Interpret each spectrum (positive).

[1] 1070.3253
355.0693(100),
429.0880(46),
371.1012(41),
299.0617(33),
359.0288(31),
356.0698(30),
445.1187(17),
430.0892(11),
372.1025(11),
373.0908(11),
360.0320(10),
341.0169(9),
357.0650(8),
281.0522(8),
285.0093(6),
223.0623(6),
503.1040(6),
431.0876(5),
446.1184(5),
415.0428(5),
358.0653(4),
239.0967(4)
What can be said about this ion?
Likely siloxane background ion. RT 652 s.

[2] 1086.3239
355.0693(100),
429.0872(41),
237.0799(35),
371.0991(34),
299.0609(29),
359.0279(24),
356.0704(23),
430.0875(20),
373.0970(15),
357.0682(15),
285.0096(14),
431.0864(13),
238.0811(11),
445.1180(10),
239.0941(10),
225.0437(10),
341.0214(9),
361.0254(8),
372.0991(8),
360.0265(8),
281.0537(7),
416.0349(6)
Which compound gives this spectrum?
Likely siloxane background ion. RT 722 s.

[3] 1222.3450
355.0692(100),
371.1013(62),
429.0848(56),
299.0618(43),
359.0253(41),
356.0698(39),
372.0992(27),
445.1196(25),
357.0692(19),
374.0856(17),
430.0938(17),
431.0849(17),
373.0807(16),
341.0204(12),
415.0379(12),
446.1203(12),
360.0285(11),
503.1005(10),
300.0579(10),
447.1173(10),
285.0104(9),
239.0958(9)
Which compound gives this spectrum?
Likely siloxane background ion. RT 642 s.

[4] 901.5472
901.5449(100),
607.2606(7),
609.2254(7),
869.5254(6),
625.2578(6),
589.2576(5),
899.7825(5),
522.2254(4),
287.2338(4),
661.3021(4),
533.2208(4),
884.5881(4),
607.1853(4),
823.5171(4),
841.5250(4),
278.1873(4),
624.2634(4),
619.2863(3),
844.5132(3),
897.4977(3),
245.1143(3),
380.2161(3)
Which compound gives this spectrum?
Tentative composition C55H73N4O7+. This scan alone may not settle the call. RT 668 s.

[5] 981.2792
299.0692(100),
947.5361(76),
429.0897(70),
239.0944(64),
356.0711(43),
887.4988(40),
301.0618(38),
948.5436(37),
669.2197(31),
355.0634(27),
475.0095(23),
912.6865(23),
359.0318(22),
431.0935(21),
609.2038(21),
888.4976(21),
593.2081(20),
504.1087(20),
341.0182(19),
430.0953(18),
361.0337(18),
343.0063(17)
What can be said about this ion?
Likely siloxane background ion. This scan alone may not settle the call. RT 694 s.

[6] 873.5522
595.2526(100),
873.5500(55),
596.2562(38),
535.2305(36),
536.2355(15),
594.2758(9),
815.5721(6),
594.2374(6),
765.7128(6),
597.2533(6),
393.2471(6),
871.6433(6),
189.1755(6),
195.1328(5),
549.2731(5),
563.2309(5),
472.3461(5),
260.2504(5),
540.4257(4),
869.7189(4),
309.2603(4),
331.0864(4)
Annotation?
Ion C54H73N4O6+, likely [M+H]+ of C54H72N4O6; structure open. RT 639 s.
Fragment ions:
195.1328 = C7H19N2O4+
540.4257 = C31H58NO6+
549.2731 = C35H37N2O4+
563.2309 = C33H31N4O5+
595.2526 = C34H35N4O6+
873.5500 = C54H73N4O6+ (precursor)
Structure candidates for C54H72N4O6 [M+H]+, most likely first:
CCC1=C(C)c2cc3[nH]c(cc4nc(c5c6[nH]c(cc1n2)c(C)c6C(=O)C5C(=O)OC)C(CCC(=O)OCC=C(C)CCCC(C)CCCC(C)CCCC(C)C)C4C)c(C)c3C=O (0.19)
CCC1=C(C)c2cc3[nH]c(cc4nc(c5c6[nH]c(cc1n2)c(C)c6C(O)=C5C(=O)OC)C(CCC(=O)OCC=C(C)CCCC(C)CCCC(C)CCCC(C)C)C4C)c(C)c3C=O (0.04)
CCC1=C(C)c2cc3nc(cc4[nH]c(c5c6[nH]c(cc1n2)c(C)c6C(O)=C5C(=O)OC)C(CCC(=O)OCC=C(C)CCCC(C)CCCC(C)CCCC(C)C)C4C)C(C)=C3C=O (0.04)
none of these (0.73)

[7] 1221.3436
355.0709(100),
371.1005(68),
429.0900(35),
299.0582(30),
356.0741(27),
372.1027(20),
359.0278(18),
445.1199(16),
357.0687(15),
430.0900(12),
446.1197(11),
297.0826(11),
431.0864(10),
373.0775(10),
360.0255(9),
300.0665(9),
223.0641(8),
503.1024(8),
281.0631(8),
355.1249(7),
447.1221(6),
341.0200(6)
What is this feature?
Likely siloxane background ion. RT 643 s.

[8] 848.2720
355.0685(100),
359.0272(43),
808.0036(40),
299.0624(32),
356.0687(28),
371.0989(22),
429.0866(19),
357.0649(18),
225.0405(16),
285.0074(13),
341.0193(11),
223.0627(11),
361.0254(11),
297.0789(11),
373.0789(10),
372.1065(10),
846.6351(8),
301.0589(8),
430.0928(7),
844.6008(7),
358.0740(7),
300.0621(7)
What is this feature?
Likely siloxane background ion. RT 642 s.

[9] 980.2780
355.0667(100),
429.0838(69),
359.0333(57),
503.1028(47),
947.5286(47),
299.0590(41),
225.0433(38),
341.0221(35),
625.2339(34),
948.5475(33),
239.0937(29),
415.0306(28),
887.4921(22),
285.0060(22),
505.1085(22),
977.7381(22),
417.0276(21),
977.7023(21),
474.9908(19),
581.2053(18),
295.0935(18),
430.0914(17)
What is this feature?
Likely siloxane background ion. This scan alone may not settle the call. RT 692 s.

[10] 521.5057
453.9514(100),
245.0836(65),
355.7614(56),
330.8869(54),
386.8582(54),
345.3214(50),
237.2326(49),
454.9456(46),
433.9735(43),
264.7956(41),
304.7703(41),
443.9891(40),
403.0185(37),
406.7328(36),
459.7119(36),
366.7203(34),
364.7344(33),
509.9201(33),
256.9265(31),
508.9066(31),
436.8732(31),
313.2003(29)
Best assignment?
Likely inorganic or metal-containing ion. RT 748 s.

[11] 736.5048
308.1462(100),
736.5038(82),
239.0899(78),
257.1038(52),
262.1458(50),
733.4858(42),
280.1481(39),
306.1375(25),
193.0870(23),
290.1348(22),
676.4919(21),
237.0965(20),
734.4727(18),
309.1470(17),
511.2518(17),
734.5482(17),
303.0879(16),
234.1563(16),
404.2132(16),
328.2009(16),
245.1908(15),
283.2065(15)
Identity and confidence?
Tentative composition C40H72NaO10+. What was isolated is the M+1 isotope of that ion. RT 617 s.

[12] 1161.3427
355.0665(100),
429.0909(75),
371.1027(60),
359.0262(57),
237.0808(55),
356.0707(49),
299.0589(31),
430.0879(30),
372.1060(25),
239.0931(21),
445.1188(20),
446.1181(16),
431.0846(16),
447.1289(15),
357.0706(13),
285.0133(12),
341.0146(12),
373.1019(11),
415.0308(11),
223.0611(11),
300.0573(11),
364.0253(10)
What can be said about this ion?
Likely siloxane background ion. RT 651 s.

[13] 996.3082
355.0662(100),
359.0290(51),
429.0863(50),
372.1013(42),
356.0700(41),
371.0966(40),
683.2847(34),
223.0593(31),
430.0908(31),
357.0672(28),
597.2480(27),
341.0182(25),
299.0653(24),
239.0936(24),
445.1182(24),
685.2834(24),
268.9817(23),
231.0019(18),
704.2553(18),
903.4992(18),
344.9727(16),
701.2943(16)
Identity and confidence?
Likely siloxane background ion. This scan alone may not settle the call. RT 713 s.

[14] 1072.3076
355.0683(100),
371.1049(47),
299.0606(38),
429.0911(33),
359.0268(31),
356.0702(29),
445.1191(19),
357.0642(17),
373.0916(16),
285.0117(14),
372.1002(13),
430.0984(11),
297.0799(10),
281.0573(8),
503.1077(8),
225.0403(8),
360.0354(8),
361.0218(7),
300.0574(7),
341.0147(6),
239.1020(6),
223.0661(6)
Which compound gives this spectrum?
Likely siloxane background ion. RT 684 s.

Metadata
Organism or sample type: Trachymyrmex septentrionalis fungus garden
Mass spectrometer: maXis
Material: fungus garden
Extract: dichloromethane/methanol
Method: C18 reversed phase, ESI, maXis Q-TOF
Study: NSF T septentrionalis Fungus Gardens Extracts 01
